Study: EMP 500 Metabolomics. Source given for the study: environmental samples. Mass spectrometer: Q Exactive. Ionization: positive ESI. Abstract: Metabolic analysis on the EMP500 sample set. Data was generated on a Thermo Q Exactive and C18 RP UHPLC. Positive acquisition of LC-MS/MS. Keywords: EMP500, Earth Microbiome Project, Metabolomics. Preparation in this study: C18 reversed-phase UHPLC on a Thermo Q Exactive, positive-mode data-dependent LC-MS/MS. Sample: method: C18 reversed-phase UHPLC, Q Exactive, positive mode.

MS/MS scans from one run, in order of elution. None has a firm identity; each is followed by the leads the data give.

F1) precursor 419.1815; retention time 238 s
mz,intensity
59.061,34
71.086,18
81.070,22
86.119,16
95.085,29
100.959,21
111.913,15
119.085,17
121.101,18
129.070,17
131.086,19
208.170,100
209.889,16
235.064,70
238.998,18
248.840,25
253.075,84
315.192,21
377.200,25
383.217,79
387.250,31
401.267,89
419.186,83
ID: Low-mass fragments fit 131.086 C10H11+, 129.070 C10H9+, 121.101 C9H13+, 119.085 C9H11+, 95.085 C7H11+, 81.070 C6H9+, 71.086 C5H11+, 59.061 C2H7N2+.

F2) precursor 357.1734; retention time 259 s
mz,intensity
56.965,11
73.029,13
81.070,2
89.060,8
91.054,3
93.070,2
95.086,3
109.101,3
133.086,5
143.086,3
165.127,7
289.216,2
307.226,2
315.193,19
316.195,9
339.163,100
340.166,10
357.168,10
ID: Precursor loses H2O to 339.163. Low-mass fragments fit 165.127 C11H17O+, 89.060 C4H9O2+, 73.029 C3H5O2+. Tentative formulas, best first: C18H29O5S+ 0.14; C13H26N4NaO6+ 0.08.

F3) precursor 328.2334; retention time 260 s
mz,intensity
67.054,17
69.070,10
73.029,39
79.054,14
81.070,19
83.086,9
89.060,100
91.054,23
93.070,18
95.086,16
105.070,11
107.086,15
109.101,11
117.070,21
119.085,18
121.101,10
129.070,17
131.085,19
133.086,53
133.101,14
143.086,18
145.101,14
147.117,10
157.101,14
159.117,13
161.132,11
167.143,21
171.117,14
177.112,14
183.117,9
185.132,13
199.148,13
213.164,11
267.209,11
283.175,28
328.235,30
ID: Tentative composition C22H31O2+. The selected precursor is its M+1 isotope peak.

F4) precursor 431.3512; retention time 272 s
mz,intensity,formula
55.055,6,C4H7+
57.071,5,C4H9+
59.061,6,
67.055,7,C5H7+
69.070,33,C5H9+
81.070,36,C6H9+
83.086,21,C6H11+
85.065,5,C5H9O+
87.044,7,C4H7O2+
89.060,100,
93.070,7,C7H9+
95.086,65,C7H11+
97.101,5,C7H13+
107.085,6,C8H11+
109.101,59,C8H13+
119.086,21,C9H11+
121.101,10,C9H13+
123.117,26,C9H15+
131.086,7,C10H11+
133.086,62,
135.116,5,C10H15+
145.101,10,C11H13+
157.102,8,C12H13+
159.117,5,C12H15+
177.112,17,
185.132,5,C14H17+
187.147,5,C14H19+
199.149,6,
201.164,6,C15H21+
217.159,5,C15H21O+
227.180,6,C17H23+
235.170,9,C15H23O2+
341.764,4,
413.343,46,C28H45O2+ (loss of H2O)
415.254,18,
431.351,41,precursor
ID: Ion C28H47O3+, likely [M+H]+ of C28H46O3; structure open.

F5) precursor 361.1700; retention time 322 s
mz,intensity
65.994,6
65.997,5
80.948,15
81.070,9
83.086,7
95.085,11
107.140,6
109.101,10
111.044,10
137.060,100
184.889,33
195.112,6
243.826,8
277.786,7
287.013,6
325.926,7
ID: Low-mass fragments fit 111.044 C6H7O2+, 109.101 C8H13+, 95.085 C7H11+, 83.086 C6H11+, 81.070 C6H9+.

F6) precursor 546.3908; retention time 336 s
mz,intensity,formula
55.055,3,
57.034,3,
57.070,5,C4H9+
67.054,11,C5H7+
69.070,11,C5H9+
73.029,3,
80.948,9,
81.070,20,C6H9+
83.085,10,C6H11+
89.060,3,
95.085,16,C7H11+
97.101,5,C7H13+
109.005,13,C2H6O3P+
109.101,10,C8H13+
121.101,4,C9H13+
123.117,3,
126.032,13,C2H9NO3P+
131.067,3,
137.000,15,C3H6O4P+
164.047,24,C5H11NO3P+
165.031,42,C5H10O4P+
168.207,3,
182.058,100,C5H13NO4P+
183.061,3,
190.083,4,
265.044,3,
347.327,3,
421.368,69,C27H49O3+
422.371,12,
431.521,3,
470.745,3,
486.301,4,
510.373,9,
526.753,3,
528.381,50,C29H55NO5P+ (loss of H2O)
529.381,6,
ID: Ion C29H57NO6P+, likely [M+H]+ of C29H56NO6P; structure open.

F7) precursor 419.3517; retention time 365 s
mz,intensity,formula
79.109,2,
82.945,5,
95.086,4,C7H11+
107.086,3,C8H11+
109.065,3,C7H9O+
109.102,3,C8H13+
119.086,3,C9H11+
123.080,22,C8H11O+
151.112,30,C10H15O+
165.128,3,C11H17O+
179.144,14,C12H19O+
210.888,2,
363.291,9,
387.327,4,C26H43O2+ (loss of CH4O)
419.352,100,precursor
ID: Tentative composition C27H47O3+.

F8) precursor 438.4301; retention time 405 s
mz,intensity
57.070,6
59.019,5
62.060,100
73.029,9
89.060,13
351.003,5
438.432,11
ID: Tentative formulas, best first: C28H56NO2+ 0.89. Under C28H56NO2+: peaks explained: 73.029 C3H5O2+, 62.060 C2H8NO+, 57.070 C4H9+.
